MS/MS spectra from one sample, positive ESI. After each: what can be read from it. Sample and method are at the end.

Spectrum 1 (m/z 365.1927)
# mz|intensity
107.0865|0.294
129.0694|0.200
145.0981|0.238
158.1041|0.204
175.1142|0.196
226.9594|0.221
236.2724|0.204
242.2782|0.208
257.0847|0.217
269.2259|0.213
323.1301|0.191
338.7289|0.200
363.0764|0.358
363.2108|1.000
Tentative composition C22H30NaOS+. Another ion of the same compound would help confirm this. tR 322 s.

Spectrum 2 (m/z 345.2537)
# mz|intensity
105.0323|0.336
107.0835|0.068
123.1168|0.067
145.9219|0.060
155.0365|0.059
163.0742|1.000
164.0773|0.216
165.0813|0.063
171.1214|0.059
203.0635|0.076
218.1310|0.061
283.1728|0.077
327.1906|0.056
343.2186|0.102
Tentative composition C21H33N2O2+. tR 344 s.
Assigned peaks: 163.0742 C10H11O2+ loss of C11H22N2; 123.1168 C9H15+; 105.0323 C7H5O+

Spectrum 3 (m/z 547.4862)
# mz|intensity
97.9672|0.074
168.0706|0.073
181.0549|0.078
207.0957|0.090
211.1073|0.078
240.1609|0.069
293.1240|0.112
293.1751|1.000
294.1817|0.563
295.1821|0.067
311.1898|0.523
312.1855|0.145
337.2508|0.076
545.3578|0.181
Tentative composition C32H68O4P+. tR 477 s.

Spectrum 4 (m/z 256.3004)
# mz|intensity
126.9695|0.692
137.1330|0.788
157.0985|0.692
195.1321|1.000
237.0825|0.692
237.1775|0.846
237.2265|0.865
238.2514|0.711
Tentative composition C17H38N+. tR 556 s.

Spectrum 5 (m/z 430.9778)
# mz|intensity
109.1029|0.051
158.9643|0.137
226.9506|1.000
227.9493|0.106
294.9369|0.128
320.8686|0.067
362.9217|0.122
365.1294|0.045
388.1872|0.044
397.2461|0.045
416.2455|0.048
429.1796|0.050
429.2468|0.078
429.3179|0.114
Likely inorganic or metal-containing ion. tR 664 s.

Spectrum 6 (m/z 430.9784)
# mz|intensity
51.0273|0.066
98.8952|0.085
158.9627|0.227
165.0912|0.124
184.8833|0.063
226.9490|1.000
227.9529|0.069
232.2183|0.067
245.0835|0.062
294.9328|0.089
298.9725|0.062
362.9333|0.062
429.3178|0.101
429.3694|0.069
Likely inorganic or metal-containing ion. tR 695 s.

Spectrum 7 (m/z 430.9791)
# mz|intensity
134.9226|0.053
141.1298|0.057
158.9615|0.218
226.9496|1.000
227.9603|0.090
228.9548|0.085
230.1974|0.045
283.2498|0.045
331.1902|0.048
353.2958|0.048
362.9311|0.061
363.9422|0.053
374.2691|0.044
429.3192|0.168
Likely inorganic or metal-containing ion. This scan alone may not settle the call. tR 696 s.

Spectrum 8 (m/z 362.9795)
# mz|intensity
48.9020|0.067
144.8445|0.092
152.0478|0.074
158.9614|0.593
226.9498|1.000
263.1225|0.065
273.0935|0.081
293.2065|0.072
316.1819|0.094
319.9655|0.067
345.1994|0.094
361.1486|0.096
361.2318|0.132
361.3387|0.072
Likely inorganic or metal-containing ion. This scan alone may not settle the call. tR 717 s.

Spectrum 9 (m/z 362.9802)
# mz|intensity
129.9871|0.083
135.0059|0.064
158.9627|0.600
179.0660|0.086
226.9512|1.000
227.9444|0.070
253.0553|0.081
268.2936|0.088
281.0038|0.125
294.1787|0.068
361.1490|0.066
Likely inorganic or metal-containing ion. This scan alone may not settle the call. tR 719 s.

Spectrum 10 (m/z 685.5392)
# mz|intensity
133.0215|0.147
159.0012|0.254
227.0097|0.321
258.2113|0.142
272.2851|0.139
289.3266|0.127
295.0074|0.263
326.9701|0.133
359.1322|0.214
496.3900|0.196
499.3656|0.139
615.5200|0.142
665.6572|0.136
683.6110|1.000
Tentative composition C41H74NaO6+. Another ion of the same compound would help confirm this. tR 737 s.

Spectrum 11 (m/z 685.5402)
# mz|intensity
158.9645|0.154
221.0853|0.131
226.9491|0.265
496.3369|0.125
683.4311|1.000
Tentative composition C41H74NaO6+. Another ion of the same compound would help confirm this. tR 739 s.

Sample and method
Sample origin: Cyanobacteria
Acquired on: maXis
Preparation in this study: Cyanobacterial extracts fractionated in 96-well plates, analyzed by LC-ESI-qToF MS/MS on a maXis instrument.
This injection: method: LC-ESI-qToF MS/MS, maXis
Title: Cyanobacteria
